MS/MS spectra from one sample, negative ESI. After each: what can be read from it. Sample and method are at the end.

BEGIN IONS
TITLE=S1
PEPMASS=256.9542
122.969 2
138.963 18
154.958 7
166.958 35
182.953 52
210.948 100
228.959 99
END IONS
Likely inorganic or metal-containing ion. Estimated probability 0.80. Retention time: 702 s. Collision energy 30.

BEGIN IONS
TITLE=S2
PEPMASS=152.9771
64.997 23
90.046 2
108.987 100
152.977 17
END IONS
Likely inorganic or metal-containing ion. A better scan would help confirm this. Estimated probability 0.74. Retention time: 703 s. Collision energy 30.

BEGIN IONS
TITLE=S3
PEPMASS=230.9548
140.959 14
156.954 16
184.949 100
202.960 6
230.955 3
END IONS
Likely inorganic or metal-containing ion. Estimated probability 0.80. Retention time: 703 s. Collision energy 30.

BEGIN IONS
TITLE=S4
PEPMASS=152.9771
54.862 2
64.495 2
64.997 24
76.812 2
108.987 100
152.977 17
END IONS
Likely inorganic or metal-containing ion. Estimated probability 0.80. Retention time: 706 s. Collision energy 30.

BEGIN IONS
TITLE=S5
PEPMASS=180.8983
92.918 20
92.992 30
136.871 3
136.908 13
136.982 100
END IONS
Likely inorganic or metal-containing ion. Estimated probability 0.80. The spectrum may be mixed. Retention time: 707 s. Collision energy 30.

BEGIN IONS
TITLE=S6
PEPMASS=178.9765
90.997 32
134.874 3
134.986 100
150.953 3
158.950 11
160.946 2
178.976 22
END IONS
Likely inorganic or metal-containing ion. Estimated probability 0.80. Retention time: 707 s. Collision energy 30.

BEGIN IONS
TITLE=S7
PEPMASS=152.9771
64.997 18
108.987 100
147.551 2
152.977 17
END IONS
Likely inorganic or metal-containing ion. A better scan would help confirm this. Estimated probability 0.76. Retention time: 710 s. Collision energy 30.

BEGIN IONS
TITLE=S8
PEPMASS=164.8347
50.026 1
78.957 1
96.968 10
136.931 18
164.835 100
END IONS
Likely inorganic or metal-containing ion. A better scan would help confirm this. Estimated probability 0.77. Retention time: 741 s. Collision energy 30.

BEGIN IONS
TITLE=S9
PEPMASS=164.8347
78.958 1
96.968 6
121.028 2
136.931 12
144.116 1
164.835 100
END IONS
Likely inorganic or metal-containing ion. Estimated probability 0.80. Retention time: 791 s. Collision energy 30.

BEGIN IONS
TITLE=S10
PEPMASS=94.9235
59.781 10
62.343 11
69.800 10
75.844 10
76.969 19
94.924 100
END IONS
Likely inorganic or metal-containing ion. A better scan would help confirm this. Estimated probability 0.73. Retention time: 860 s. Collision energy 30.

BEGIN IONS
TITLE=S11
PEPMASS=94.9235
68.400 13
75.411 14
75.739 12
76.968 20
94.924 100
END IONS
Likely inorganic or metal-containing ion. A better scan would help confirm this. Estimated probability 0.74. Retention time: 863 s. Collision energy 30.

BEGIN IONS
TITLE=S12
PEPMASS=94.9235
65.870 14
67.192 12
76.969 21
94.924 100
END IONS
Likely inorganic or metal-containing ion. A better scan would help confirm this. Estimated probability 0.77. Retention time: 869 s. Collision energy 30.

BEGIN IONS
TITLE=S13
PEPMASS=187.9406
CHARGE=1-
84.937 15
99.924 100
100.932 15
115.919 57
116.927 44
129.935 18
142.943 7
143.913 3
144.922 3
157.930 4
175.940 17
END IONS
Likely inorganic or metal-containing ion. Estimated probability 0.80. Retention time: 875 s. Collision energy 30.

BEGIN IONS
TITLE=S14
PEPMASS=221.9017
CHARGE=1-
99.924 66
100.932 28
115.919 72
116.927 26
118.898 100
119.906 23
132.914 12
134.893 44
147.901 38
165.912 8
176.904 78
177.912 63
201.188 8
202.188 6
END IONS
Likely inorganic or metal-containing ion. Estimated probability 0.80. Retention time: 879 s. Collision energy 30.

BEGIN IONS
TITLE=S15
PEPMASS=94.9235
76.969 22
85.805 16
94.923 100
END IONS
Likely inorganic or metal-containing ion. A better scan would help confirm this. Estimated probability 0.73. Retention time: 882 s. Collision energy 30.

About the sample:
Sample origin: Homo sapiens
MS platform: Thermo Q Exactive Plus Orbitrap
Sample: time: time point 3; material: jejunum lumen supernatant; method: HILIC, negative mode; factor: Time point 3
Data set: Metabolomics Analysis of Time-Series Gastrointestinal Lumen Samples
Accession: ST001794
